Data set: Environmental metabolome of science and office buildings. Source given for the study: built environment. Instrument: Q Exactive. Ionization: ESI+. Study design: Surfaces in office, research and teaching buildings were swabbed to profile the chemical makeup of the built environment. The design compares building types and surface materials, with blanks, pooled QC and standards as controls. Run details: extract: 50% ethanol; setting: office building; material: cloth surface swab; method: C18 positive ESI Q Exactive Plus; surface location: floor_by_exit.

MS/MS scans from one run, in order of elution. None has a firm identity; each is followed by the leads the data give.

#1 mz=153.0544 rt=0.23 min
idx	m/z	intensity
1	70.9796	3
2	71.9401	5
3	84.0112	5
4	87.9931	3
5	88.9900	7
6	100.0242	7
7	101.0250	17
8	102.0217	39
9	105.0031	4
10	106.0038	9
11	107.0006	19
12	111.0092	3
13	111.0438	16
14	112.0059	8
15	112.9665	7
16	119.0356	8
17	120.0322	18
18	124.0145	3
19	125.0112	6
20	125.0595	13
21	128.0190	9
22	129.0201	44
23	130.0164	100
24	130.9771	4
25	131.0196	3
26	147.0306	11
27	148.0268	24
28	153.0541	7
Tentative composition C8H9O3+. Much of the strong signal is not assigned to this ion.

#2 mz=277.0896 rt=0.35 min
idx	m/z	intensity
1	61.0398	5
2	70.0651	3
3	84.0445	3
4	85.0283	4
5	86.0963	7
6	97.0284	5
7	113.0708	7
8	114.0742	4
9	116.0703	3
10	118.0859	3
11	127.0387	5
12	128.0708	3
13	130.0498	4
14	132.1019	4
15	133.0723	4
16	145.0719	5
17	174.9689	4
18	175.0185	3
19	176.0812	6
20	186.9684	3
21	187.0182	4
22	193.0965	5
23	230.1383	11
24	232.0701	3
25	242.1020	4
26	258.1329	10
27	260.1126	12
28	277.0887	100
Small ions: 130.0498 C5H8NO3+, 128.0708 C6H10NO2+, 127.0387 C6H7O3+, 118.0859 C5H12NO2+, 116.0703 C5H10NO2+, 113.0708 C5H9N2O+, 97.0284 C5H5O2+, 86.0963 C5H12N+, 85.0283 C4H5O2+, 84.0445 C4H6NO+, 70.0651 C4H8N+. Often a marker: 86.0963 (leucine or isoleucine immonium), 84.0445 (glutamate or glutamine fragment), 70.0651 (proline immonium); isomers are possible.

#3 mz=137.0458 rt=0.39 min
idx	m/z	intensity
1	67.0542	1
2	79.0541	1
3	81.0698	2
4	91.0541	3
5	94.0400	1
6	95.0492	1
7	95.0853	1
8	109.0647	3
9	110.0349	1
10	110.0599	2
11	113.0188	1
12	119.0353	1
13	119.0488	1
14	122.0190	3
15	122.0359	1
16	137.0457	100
Likely formula C5H4N4O ([M+H]+, ion C5H5N4O+).
